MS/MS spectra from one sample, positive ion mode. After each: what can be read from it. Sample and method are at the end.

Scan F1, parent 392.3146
149.0233; 100 <C8H5O3+>
150.0263; 54
167.0338; 14
168.0371; 7
280.1624; 8
Call: Tentative composition C24H42NO3+. The call may need more than this one scan. Confidence 0.76. Retention time: 12.2 min.

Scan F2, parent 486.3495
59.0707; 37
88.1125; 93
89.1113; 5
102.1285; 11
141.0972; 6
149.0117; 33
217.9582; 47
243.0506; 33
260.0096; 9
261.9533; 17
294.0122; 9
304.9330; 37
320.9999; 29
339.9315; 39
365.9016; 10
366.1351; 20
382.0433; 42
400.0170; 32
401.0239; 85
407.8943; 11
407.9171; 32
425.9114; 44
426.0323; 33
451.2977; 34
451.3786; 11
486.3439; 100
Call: Fragments with one fitting formula: 102.1285 C6H16N+, 88.1125 C5H14N+. Retention time: 14.9 min.

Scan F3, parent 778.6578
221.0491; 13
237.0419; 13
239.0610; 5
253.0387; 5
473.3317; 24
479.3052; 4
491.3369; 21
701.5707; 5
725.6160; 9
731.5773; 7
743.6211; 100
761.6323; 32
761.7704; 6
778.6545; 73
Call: Mass differences fit NH3 to 761.6323, H2O + NH3 to 743.6211. Retention time: 11.7 min.

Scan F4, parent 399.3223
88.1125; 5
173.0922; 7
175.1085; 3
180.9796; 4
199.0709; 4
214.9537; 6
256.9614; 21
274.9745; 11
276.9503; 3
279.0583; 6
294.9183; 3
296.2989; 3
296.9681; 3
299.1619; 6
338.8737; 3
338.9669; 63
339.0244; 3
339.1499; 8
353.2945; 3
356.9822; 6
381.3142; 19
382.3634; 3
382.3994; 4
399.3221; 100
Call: Mass differences fit H2O to 381.3142. Fragments with one fitting formula: 88.1125 C5H14N+. Retention time: 14.1 min.

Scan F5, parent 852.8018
88.1091; 1
102.1287; 32
184.0624; 3
215.1813; 1
523.4692; 10 <C33H63O4+>
545.4631; 3
547.4727; 3
549.4642; 4
549.4890; 4
551.5007; 5 <C35H67O4+>
571.4500; 3
571.4738; 2
571.4862; 2
573.4794; 5
575.4980; 2
579.5305; 3
599.4927; 2
603.5315; 4
787.6013; 3
817.6509; 6
819.6475; 7
827.7040; 1
850.0103; 1
850.0494; 2
852.7972; 100 <C53H106NO6+ precursor>
Call: Tentative composition C53H106NO6+. Confidence 0.80. Retention time: 10.1 min.

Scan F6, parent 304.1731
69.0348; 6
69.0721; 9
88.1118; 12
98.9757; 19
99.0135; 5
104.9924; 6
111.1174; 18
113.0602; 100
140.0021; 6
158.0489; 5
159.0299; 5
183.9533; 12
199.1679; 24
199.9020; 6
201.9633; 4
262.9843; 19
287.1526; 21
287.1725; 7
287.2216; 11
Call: Tentative formulas, best first: C14H26NO6+, score 0.08. Fragments with one fitting formula: 111.1174 C8H15+, 88.1118 C5H14N+. Retention time: 17.2 min.

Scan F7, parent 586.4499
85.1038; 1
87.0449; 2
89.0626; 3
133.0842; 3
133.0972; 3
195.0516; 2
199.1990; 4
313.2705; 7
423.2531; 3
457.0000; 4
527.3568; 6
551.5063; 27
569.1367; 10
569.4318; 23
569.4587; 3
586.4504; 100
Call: Fragments with one fitting formula: 133.0972 C5H13N2O2+, 87.0449 C4H7O2+. Retention time: 11.6 min.

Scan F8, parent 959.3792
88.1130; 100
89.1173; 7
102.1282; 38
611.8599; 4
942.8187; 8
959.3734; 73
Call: Fragments with one fitting formula: 102.1282 C6H16N+, 88.1130 C5H14N+. Retention time: 10.5 min.

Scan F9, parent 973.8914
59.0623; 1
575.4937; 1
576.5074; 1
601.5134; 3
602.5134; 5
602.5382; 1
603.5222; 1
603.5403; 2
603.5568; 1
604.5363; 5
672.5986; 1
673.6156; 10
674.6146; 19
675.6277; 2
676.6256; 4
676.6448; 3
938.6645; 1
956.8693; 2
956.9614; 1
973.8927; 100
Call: Tentative composition C62H118NO6+. The selected precursor is its M+1 isotope peak. Retention time: 11.1 min.

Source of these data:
Method: reversed phase LC-QTOF
Run type: pooled QC
Data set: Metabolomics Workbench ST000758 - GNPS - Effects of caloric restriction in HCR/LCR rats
